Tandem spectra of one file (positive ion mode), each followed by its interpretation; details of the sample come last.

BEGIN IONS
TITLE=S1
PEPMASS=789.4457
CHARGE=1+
789.4463 999 C34H70NaO18+ precursor
177.0911 82 C11H13O2+
157.1015 83 C12H13+
151.0760 75 C9H11O2+
149.0965 157 C10H13O+
147.0810 71 C10H11O+
145.1015 68 C11H13+
143.0856 58 C11H11+
141.0701 60 C11H9+
135.0807 77 C9H11O+
133.1014 174 C10H13+
133.0651 150 C9H9O+
131.0855 295 C10H11+
129.0698 138 C10H9+
125.0601 147 C7H9O2+
123.0810 119 C8H11O+
121.1013 141 C9H13+
119.0858 173 C9H11+
117.0702 151 C9H9+
109.0650 161 C7H9O+
107.0854 77 C8H11+
107.0493 493 C7H7O+
105.0700 234 C8H9+
101.0598 77 C5H9O2+
97.0650 249 C6H9O+
95.0857 203 C7H11+
95.0494 287 C6H7O+
93.0700 251 C7H9+
91.0540 296 C7H7+
83.0493 431 C5H7O+
81.0702 266 C6H9+
81.0337 956 C5H5O+
79.0545 440 C6H7+
71.0494 146 C4H7O+
67.0546 146 C5H7+
55.0548 142 C4H7+
END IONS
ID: [M+Na]+ of C34H70O18, probably HO-PEG17-OH, OCCOCCOCCOCCOCCOCCOCCOCCOCCOCCOCCOCCOCCOCCOCCOCCOCCO. This ion alone may not settle the call. Confidence 0.73. Retention 3.3 min.

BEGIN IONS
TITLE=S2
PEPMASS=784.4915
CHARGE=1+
447.3455 76
177.1125 133 C8H17O4+ (piece *CCOCCOCCOCCO)
157.1014 52 C12H13+
149.0963 71 C10H13O+
147.0808 48 C10H11O+
135.0806 51 C9H11O+
133.0860 543 C6H13O3+ (piece *CCOCCOCCO)
131.0860 134 C10H11+
131.0702 56 C6H11O3+
123.0804 82 C8H11O+
119.0858 86 C9H11+
117.0700 61 C9H9+
109.0649 53 C7H9O+
107.0859 54 C8H11+
107.0491 163 C7H7O+
105.0701 144 C8H9+
97.0651 96 C6H9O+
95.0858 64 C7H11+
95.0492 157 C6H7O+
93.0701 129 C7H9+
91.0543 104 C7H7+
89.0598 999 C4H9O2+ (piece *CCOCCO)
87.0442 239 C4H7O2+
83.0492 183 C5H7O+
81.0701 95 C6H9+
81.0337 360 C5H5O+
79.0546 170 C6H7+
67.0547 69 C5H7+
55.0548 58 C4H7+
END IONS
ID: [M+NH4]+ of C34H70O18, probably HO-PEG17-OH, OCCOCCOCCOCCOCCOCCOCCOCCOCCOCCOCCOCCOCCOCCOCCOCCOCCO. This scan alone may not settle the call. Confidence 0.73. Retention 3.3 min.
Candidates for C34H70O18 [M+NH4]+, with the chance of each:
- HO-PEG17-OH, OCCOCCOCCOCCOCCOCCOCCOCCOCCOCCOCCOCCOCCOCCOCCOCCOCCO: 0.73
- other: 0.27

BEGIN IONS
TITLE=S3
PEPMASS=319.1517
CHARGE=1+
319.1515 999 C16H24NaO5+ precursor
301.1428 22 C16H22NaO4+ (loss of H2O)
215.1053 21 C12H16NaO2+ (loss of C4H8O3)
188.1155 70
187.1119 25 C13H15O+ (loss of C3H9NaO4)
177.0549 87 C10H9O3+ (loss of C6H15NaO2)
167.0342 226 C8H7O4+ (loss of C8H17NaO)
165.0546 32 C9H9O3+ (loss of C7H15NaO2)
161.0960 23 C11H13O+ (loss of C5H11NaO4)
151.0753 22 C9H11O2+ (loss of C7H13NaO3)
151.0391 64 C8H7O3+ (loss of C8H17NaO2)
149.0598 43 C9H9O2+ (loss of C7H15NaO3)
148.0842 39
147.0812 36 C10H11O+ (loss of C6H13NaO4)
147.0441 51 C9H7O2+ (loss of C7H17NaO3)
145.0646 22 C10H9O+ (loss of C6H15NaO4)
135.0802 22 C9H11O+ (loss of C7H13NaO4)
134.0684 73
133.0652 89 C9H9O+ (loss of C7H15NaO4)
123.0441 43 C7H7O2+ (loss of C9H17NaO3)
121.0648 30 C8H9O+ (loss of C8H15NaO4)
109.0647 21 C7H9O+
108.0525 278
107.0493 515 C7H7O+
END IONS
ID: Tentative composition C16H24NaO5+. This scan alone may not settle the call. Confidence 0.80. Retention 3.3 min.

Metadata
Source: Homo sapiens
Acquired on: Q Exactive
Material: feces
Extract: 90% methanol
Swab type: S2
Method: C18 RP-UHPLC Q Exactive positive
Project: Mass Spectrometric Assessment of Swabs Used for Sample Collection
